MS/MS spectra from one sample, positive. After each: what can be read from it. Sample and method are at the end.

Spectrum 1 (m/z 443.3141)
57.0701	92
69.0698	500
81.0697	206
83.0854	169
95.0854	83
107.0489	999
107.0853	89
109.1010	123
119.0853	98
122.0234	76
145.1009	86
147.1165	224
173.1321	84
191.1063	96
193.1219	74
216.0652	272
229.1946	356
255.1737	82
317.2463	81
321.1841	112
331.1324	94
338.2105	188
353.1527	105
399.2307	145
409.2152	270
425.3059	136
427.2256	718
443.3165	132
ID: Composition C28H43O4+; not identified further. This scan alone may not settle the call. (p = 0.95). Retention 7.2 min.
Annotated peaks: m/z 57.0701 C4H9+; m/z 69.0698 C5H9+; m/z 81.0697 C6H9+; m/z 83.0854 C6H11+; m/z 95.0854 C7H11+; m/z 107.0489 C7H7O+; m/z 107.0853 C8H11+; m/z 109.1010 C8H13+; m/z 119.0853 C9H11+; m/z 145.1009 C11H13+; m/z 147.1165 C11H15+; m/z 173.1321 C13H17+; m/z 191.1063 C12H15O2+; m/z 193.1219 C12H17O2+; m/z 229.1946 C17H25+; m/z 255.1737 C18H23O+; m/z 317.2463 C21H33O2+; m/z 425.3059 C28H41O3+ (loss of H2O); m/z 443.3165 C28H43O4+ (precursor)

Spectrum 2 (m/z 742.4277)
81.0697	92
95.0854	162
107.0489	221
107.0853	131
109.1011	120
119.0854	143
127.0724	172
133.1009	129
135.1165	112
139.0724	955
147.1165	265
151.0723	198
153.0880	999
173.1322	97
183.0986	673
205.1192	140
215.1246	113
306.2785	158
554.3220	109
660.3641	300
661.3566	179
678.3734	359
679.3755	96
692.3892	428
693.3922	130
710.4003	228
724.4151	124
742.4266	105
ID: Precursor loses CH4O to 710.4003. Small ions: 173.1322 C13H17+, 147.1165 C11H15+, 135.1165 C10H15+, 133.1009 C10H13+, 119.0854 C9H11+, 109.1011 C8H13+, 107.0853 C8H11+, 107.0489 C7H7O+, 95.0854 C7H11+, 81.0697 C6H9+. Formula: undetermined. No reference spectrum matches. Retention 7.2 min.

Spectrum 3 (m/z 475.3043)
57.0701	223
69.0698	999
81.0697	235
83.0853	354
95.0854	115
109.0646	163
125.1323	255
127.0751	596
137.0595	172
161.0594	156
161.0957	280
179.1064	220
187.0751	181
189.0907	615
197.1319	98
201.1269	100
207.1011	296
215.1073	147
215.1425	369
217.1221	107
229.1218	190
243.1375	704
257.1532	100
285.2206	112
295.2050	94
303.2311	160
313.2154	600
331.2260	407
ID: Likely formula C28H42O6 ([M+H]+, ion C28H43O6+). Likely class: Prenol lipids. (p = 0.87). Retention 7.2 min.
Annotated peaks: m/z 57.0701 C4H9+; m/z 69.0698 C5H9+; m/z 81.0697 C6H9+; m/z 83.0853 C6H11+; m/z 95.0854 C7H11+; m/z 109.0646 C7H9O+; m/z 125.1323 C9H17+; m/z 127.0751 C7H11O2+; m/z 137.0595 C8H9O2+; m/z 161.0594 C10H9O2+; m/z 161.0957 C11H13O+; m/z 179.1064 C11H15O2+; m/z 187.0751 C12H11O2+; m/z 189.0907 C12H13O2+; m/z 197.1319 C15H17+; m/z 201.1269 C14H17O+; m/z 207.1011 C12H15O3+; m/z 215.1073 C14H15O2+; m/z 215.1425 C15H19O+; m/z 217.1221 C14H17O2+; m/z 229.1218 C15H17O2+; m/z 243.1375 C16H19O2+; m/z 257.1532 C17H21O2+; m/z 285.2206 C20H29O+; m/z 295.2050 C21H27O+; m/z 303.2311 C20H31O2+; m/z 313.2154 C21H29O2+; m/z 331.2260 C21H31O3+

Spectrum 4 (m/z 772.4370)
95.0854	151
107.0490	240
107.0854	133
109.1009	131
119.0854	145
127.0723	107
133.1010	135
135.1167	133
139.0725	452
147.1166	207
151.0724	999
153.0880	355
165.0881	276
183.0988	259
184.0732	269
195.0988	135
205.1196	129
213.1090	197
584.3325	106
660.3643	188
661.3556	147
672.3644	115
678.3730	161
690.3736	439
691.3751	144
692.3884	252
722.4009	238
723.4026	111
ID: Small ions: 147.1166 C11H15+, 135.1167 C10H15+, 133.1010 C10H13+, 119.0854 C9H11+, 109.1009 C8H13+, 107.0854 C8H11+, 107.0490 C7H7O+, 95.0854 C7H11+. Formula: undetermined. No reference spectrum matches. Retention 7.3 min.

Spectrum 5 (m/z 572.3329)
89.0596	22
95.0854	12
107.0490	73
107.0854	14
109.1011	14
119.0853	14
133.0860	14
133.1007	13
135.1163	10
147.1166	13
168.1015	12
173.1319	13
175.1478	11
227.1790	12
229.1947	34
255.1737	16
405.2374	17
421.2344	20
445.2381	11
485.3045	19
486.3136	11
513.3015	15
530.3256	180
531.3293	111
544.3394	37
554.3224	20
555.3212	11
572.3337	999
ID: Precursor loses H2O to 554.3224, CO to 544.3394. Small ions: 173.1319 C13H17+, 147.1166 C11H15+, 135.1163 C10H15+, 133.1007 C10H13+, 133.0860 C6H13O3+, 119.0853 C9H11+, 109.1011 C8H13+, 107.0854 C8H11+, 107.0490 C7H7O+, 95.0854 C7H11+, 89.0596 C4H9O2+. Formula: undetermined. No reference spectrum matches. Retention 7.1 min.

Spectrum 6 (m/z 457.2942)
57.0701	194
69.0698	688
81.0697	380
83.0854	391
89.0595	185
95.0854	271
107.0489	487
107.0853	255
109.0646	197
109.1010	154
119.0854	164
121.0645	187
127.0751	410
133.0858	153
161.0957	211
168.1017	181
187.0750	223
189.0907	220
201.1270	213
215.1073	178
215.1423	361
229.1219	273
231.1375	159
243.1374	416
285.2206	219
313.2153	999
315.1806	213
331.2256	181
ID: Likely formula C28H40O5 ([M+H]+, ion C28H41O5+). (p = 0.78). Retention 7.2 min.
Annotated peaks: m/z 57.0701 C4H9+; m/z 69.0698 C5H9+; m/z 81.0697 C6H9+; m/z 83.0854 C6H11+; m/z 95.0854 C7H11+; m/z 107.0489 C7H7O+; m/z 107.0853 C8H11+; m/z 109.0646 C7H9O+; m/z 109.1010 C8H13+; m/z 119.0854 C9H11+; m/z 121.0645 C8H9O+; m/z 127.0751 C7H11O2+; m/z 161.0957 C11H13O+; m/z 187.0750 C12H11O2+; m/z 189.0907 C12H13O2+; m/z 201.1270 C14H17O+; m/z 215.1423 C15H19O+; m/z 229.1219 C15H17O2+; m/z 231.1375 C15H19O2+; m/z 243.1374 C16H19O2+; m/z 285.2206 C20H29O+; m/z 313.2153 C21H29O2+; m/z 331.2256 C21H31O3+

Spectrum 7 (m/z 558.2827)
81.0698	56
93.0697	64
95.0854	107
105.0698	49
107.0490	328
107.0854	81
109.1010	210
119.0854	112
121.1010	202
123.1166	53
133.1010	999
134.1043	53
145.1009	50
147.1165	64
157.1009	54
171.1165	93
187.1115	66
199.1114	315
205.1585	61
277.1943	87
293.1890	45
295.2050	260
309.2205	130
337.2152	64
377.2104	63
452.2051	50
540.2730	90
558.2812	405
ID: Candidate ion formulas, none certain: C27H45NO9P+ 0.60; C34H40NO6+ 0.37. Under C27H45NO9P+: peaks explained: 540.2730 C27H43NO8P+, 452.2051 C19H35NO9P+, 377.2104 C25H29O3+, 309.2205 C22H29O+, 295.2050 C21H27O+, 293.1890 C21H25O+, 277.1943 C21H25+, 205.1585 C14H21O+, 199.1114 C14H15O+, 187.1115 C13H15O+, 171.1165 C13H15+, 157.1009 C12H13+, 147.1165 C11H15+, 145.1009 C11H13+, 133.1010 C10H13+, 123.1166 C9H15+, 119.0854 C9H11+, 109.1010 C8H13+, 107.0854 C8H11+, 107.0490 C7H7O+, 105.0698 C8H9+, 95.0854 C7H11+, 93.0697 C7H9+, 81.0698 C6H9+. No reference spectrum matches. Retention 7.2 min.

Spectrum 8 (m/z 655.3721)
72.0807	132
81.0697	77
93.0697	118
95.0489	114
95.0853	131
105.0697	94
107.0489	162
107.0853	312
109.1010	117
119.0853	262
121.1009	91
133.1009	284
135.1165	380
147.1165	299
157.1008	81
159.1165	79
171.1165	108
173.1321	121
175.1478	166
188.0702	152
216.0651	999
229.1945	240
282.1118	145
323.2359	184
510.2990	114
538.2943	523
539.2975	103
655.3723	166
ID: Small ions: 173.1321 C13H17+, 171.1165 C13H15+, 159.1165 C12H15+, 157.1008 C12H13+, 147.1165 C11H15+, 135.1165 C10H15+, 133.1009 C10H13+, 119.0853 C9H11+, 109.1010 C8H13+, 107.0853 C8H11+, 107.0489 C7H7O+, 105.0697 C8H9+, 95.0853 C7H11+, 95.0489 C6H7O+, 93.0697 C7H9+, 81.0697 C6H9+, 72.0807 C4H10N+. Candidate ion formulas, none certain: C40H51N2O6+ 0.15. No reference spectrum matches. Retention 7.2 min.

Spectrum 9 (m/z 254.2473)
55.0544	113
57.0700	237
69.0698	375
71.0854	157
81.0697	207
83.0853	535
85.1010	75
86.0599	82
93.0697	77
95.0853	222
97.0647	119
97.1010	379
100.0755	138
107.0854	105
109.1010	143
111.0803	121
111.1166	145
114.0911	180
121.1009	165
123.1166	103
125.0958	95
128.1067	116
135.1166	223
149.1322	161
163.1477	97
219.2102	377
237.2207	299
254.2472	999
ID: Likely formula C16H31NO ([M+H]+, ion C16H32NO+). (p = 0.75). Retention 7.2 min.
Annotated peaks: m/z 55.0544 C4H7+; m/z 57.0700 C4H9+; m/z 69.0698 C5H9+; m/z 71.0854 C5H11+; m/z 81.0697 C6H9+; m/z 83.0853 C6H11+; m/z 85.1010 C6H13+; m/z 86.0599 C4H8NO+; m/z 93.0697 C7H9+; m/z 95.0853 C7H11+; m/z 97.0647 C6H9O+; m/z 97.1010 C7H13+; m/z 100.0755 C5H10NO+; m/z 107.0854 C8H11+; m/z 109.1010 C8H13+; m/z 111.0803 C7H11O+; m/z 111.1166 C8H15+; m/z 114.0911 C6H12NO+; m/z 123.1166 C9H15+; m/z 125.0958 C8H13O+; m/z 128.1067 C7H14NO+; m/z 135.1166 C10H15+; m/z 219.2102 C16H27+ (loss of H2O + NH3); m/z 237.2207 C16H29O+ (loss of NH3); m/z 254.2472 C16H32NO+ (precursor)

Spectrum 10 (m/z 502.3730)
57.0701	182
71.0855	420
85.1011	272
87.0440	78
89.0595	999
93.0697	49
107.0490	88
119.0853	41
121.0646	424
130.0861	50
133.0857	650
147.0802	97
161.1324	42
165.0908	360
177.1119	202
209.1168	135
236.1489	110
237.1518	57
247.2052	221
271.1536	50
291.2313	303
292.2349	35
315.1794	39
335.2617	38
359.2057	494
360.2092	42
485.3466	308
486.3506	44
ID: Tentatively CCCCCCCCCc1ccc(OCCOCCOCCOCCOCCOCCO)cc1 or a related isomer (C27H48O7, [M+NH4]+). Likely class: Benzene and substituted derivatives. (p = 0.51). Retention 7.1 min.
Candidates for C27H48O7 [M+NH4]+, with the chance of each: CCCCCCC(C)(C)c1ccc(OCCOCCOCCOCCOCCOCCO)cc1, p=21%; CCCCCCCCCc1ccc(OCCOCCOCCOCCOCCOCCO)cc1, p=14%; not listed, p=65%
Annotated peaks: m/z 57.0701 C4H9+; m/z 71.0855 C5H11+; m/z 85.1011 C6H13+; m/z 87.0440 C4H7O2+; m/z 93.0697 C7H9+; m/z 107.0490 C7H7O+; m/z 119.0853 C9H11+; m/z 121.0646 C8H9O+; m/z 147.0802 C10H11O+; m/z 161.1324 C12H17+; m/z 165.0908 C10H13O2+; m/z 209.1168 C12H17O3+; m/z 236.1489 C10H22NO5+; m/z 247.2052 C17H27O+; m/z 271.1536 C14H23O5+; m/z 359.2057 C18H31O7+; m/z 485.3466 C27H49O7+ (loss of NH3)

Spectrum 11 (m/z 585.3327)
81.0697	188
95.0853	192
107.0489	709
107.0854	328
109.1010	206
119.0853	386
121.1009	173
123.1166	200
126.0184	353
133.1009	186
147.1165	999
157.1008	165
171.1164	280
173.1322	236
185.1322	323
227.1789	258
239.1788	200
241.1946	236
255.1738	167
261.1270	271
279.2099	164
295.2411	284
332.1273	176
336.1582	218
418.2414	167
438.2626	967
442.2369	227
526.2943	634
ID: Best ion formula, uncertain: C36H45N2O5+. Another ion of the same compound would help confirm this. (p = 0.64). Retention 7.1 min.
Annotated peaks: m/z 81.0697 C6H9+; m/z 95.0853 C7H11+; m/z 107.0489 C7H7O+; m/z 107.0854 C8H11+; m/z 109.1010 C8H13+; m/z 119.0853 C9H11+; m/z 123.1166 C9H15+; m/z 126.0184 C5H4NO3+; m/z 133.1009 C10H13+; m/z 147.1165 C11H15+; m/z 157.1008 C12H13+; m/z 171.1164 C13H15+; m/z 173.1322 C13H17+; m/z 185.1322 C14H17+; m/z 227.1789 C17H23+; m/z 239.1788 C18H23+; m/z 241.1946 C18H25+; m/z 255.1738 C18H23O+; m/z 261.1270 C19H17O+; m/z 279.2099 C21H27+; m/z 295.2411 C22H31+; m/z 332.1273 C21H18NO3+; m/z 336.1582 C21H22NO3+; m/z 438.2626 C27H36NO4+; m/z 442.2369 C29H32NO3+; m/z 526.2943 C34H40NO4+ (loss of C2H5NO)

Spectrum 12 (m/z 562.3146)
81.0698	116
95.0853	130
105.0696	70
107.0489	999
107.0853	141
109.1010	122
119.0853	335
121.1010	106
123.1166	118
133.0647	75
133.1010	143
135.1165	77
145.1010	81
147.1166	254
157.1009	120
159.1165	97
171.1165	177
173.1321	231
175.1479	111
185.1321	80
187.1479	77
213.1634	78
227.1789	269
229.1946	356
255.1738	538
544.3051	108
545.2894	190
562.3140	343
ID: Best ion formula, uncertain: C34H44NO6+. (p = 0.60). Retention 7.2 min.
Annotated peaks: m/z 81.0698 C6H9+; m/z 95.0853 C7H11+; m/z 105.0696 C8H9+; m/z 107.0489 C7H7O+; m/z 107.0853 C8H11+; m/z 109.1010 C8H13+; m/z 119.0853 C9H11+; m/z 123.1166 C9H15+; m/z 133.0647 C9H9O+; m/z 133.1010 C10H13+; m/z 135.1165 C10H15+; m/z 145.1010 C11H13+; m/z 147.1166 C11H15+; m/z 157.1009 C12H13+; m/z 159.1165 C12H15+; m/z 171.1165 C13H15+; m/z 173.1321 C13H17+; m/z 175.1479 C13H19+; m/z 185.1321 C14H17+; m/z 187.1479 C14H19+; m/z 213.1634 C16H21+; m/z 227.1789 C17H23+; m/z 229.1946 C17H25+; m/z 255.1738 C18H23O+; m/z 544.3051 C34H42NO5+ (loss of H2O); m/z 545.2894 C34H41O6+ (loss of NH3); m/z 562.3140 C34H44NO6+ (precursor)

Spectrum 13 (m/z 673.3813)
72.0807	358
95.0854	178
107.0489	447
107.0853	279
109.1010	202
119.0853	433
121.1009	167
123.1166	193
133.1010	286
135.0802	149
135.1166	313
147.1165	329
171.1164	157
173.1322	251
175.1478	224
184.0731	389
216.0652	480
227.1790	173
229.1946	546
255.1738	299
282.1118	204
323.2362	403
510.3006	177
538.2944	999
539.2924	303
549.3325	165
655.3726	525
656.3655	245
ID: Precursor loses H2O to 655.3726. Small ions: 173.1322 C13H17+, 171.1164 C13H15+, 147.1165 C11H15+, 135.1166 C10H15+, 135.0802 C9H11O+, 133.1010 C10H13+, 123.1166 C9H15+, 119.0853 C9H11+, 109.1010 C8H13+, 107.0853 C8H11+, 107.0489 C7H7O+, 95.0854 C7H11+, 72.0807 C4H10N+. Candidate ion formulas, none certain: C33H58N2O10P+ 0.30; C40H53N2O7+ 0.12. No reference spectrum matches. Retention 7.2 min.

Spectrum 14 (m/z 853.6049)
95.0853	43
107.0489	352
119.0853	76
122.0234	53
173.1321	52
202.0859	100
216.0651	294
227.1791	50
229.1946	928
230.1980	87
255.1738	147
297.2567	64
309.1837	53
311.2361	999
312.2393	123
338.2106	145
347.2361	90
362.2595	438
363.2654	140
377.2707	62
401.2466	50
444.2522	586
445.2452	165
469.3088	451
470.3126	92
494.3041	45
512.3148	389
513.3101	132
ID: Small ions: 173.1321 C13H17+, 119.0853 C9H11+, 107.0489 C7H7O+. Formula: undetermined. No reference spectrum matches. Retention 7.2 min.

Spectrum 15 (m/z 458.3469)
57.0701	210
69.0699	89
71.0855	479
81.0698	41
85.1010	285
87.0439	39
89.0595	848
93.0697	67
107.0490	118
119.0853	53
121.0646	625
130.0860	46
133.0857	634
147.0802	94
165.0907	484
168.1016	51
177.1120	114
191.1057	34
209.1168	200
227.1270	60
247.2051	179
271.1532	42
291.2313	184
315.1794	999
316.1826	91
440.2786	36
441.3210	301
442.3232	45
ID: Tentatively CCCCCCCCCc1ccc(OCCOCCOCCOCCOCCO)cc1 or a related isomer (C25H44O6, [M+NH4]+). (p = 0.51). Retention 7.1 min.
Candidates for C25H44O6 [M+NH4]+, with the chance of each: CCCCCCC(C)(C)c1ccc(OCCOCCOCCOCCOCCO)cc1, p=28%; CCCCCCCCCc1ccc(OCCOCCOCCOCCOCCO)cc1, p=14%; not listed, p=58%
Annotated peaks: m/z 57.0701 C4H9+; m/z 69.0699 C5H9+; m/z 71.0855 C5H11+; m/z 81.0698 C6H9+; m/z 85.1010 C6H13+; m/z 93.0697 C7H9+; m/z 107.0490 C7H7O+; m/z 119.0853 C9H11+; m/z 121.0646 C8H9O+; m/z 147.0802 C10H11O+; m/z 165.0907 C10H13O2+; m/z 168.1016 C9H14NO2+; m/z 209.1168 C12H17O3+; m/z 227.1270 C12H19O4+; m/z 247.2051 C17H27O+; m/z 271.1532 C14H23O5+; m/z 315.1794 C16H27O6+; m/z 441.3210 C25H45O6+ (loss of NH3)

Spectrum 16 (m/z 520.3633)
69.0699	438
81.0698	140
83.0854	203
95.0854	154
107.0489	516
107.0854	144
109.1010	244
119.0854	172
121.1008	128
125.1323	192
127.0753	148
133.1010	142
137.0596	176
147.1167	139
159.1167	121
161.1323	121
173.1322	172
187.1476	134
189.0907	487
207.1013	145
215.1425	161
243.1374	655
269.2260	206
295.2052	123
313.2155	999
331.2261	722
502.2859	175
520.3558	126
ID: Small ions: 173.1322 C13H17+, 161.1323 C12H17+, 159.1167 C12H15+, 147.1167 C11H15+, 133.1010 C10H13+, 127.0753 C7H11O2+, 125.1323 C9H17+, 119.0854 C9H11+, 109.1010 C8H13+, 107.0854 C8H11+, 107.0489 C7H7O+, 95.0854 C7H11+, 83.0854 C6H11+, 81.0698 C6H9+, 69.0699 C5H9+. Candidate ion formulas, none certain: C30H50NO6+ 0.43. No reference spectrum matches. Retention 7.3 min.

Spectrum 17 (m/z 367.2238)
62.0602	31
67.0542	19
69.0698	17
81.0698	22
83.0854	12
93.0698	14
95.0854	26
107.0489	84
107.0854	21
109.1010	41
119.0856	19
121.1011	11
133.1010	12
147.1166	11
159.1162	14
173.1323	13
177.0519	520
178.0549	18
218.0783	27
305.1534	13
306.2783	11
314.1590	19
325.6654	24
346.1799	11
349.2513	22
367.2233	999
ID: Likely formula C22H32O3 ([M+Na]+, ion C22H32NaO3+). This scan alone may not settle the call. (p = 0.77). Retention 7.2 min.
Annotated peaks: m/z 81.0698 C6H9+; m/z 95.0854 C7H11+; m/z 107.0489 C7H7O+; m/z 109.1010 C8H13+; m/z 177.0519 C8H10NaO3+; m/z 367.2233 C22H32NaO3+ (precursor)

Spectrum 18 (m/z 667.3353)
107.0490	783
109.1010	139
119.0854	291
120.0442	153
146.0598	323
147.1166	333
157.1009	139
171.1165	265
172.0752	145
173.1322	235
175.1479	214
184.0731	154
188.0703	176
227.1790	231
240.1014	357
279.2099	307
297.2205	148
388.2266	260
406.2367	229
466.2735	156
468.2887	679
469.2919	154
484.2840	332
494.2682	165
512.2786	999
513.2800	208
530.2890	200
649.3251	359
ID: Precursor loses H2O to 649.3251. Candidate ion formulas, none certain: C38H46F3N2O5+ 0.66; C32H51N4O9S+ 0.21; C40H47N2O7+ 0.08. If right, neutral C38H45F3N2O5, [M+H]+. Under C38H46F3N2O5+: fragments: 649.3251 C38H44F3N2O4+, 530.2890 C33H40NO5+, 297.2205 C21H29O+, 279.2099 C21H27+, 240.1014 C15H14NO2+, 227.1790 C17H23+, 188.0703 C11H10NO2+, 175.1479 C13H19+, 173.1322 C13H17+, 172.0752 C11H10NO+, 171.1165 C13H15+, 157.1009 C12H13+, 147.1166 C11H15+, 146.0598 C9H8NO+, 120.0442 C7H6NO+, 119.0854 C9H11+, 109.1010 C8H13+, 107.0490 C7H7O+. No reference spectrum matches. Retention 7.1 min.

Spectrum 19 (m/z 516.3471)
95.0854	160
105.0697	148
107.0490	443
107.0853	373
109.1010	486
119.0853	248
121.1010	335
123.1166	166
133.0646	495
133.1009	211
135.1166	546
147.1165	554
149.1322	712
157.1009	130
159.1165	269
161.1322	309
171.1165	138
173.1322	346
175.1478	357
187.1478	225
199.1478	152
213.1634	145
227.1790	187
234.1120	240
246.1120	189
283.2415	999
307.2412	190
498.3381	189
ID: Precursor loses H2O to 498.3381. Candidate ion formulas, none certain: C34H46NO3+ 0.77. Under C34H46NO3+: peaks explained: 307.2412 C23H31+, 283.2415 C21H31+, 246.1120 C14H16NO3+, 234.1120 C13H16NO3+, 227.1790 C17H23+, 213.1634 C16H21+, 199.1478 C15H19+, 187.1478 C14H19+, 175.1478 C13H19+, 173.1322 C13H17+, 171.1165 C13H15+, 161.1322 C12H17+, 159.1165 C12H15+, 157.1009 C12H13+, 149.1322 C11H17+, 147.1165 C11H15+, 135.1166 C10H15+, 133.1009 C10H13+, 133.0646 C9H9O+, 123.1166 C9H15+, 119.0853 C9H11+, 109.1010 C8H13+, 107.0853 C8H11+, 107.0490 C7H7O+, 105.0697 C8H9+, 95.0854 C7H11+. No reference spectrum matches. Retention 7.3 min.

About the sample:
Sample origin: Alternaria
MS platform: Q Exactive
Study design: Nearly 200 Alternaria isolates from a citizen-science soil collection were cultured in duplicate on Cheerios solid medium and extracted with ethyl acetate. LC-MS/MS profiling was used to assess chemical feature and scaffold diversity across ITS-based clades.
Material: fungal culture extract
Extract: ethyl acetate
Time: 3 weeks
Method: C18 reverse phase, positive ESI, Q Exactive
Data set: Chemical and Genetic Fungal Diversity
Keywords: LCMS, ALTERNARIA
Accession: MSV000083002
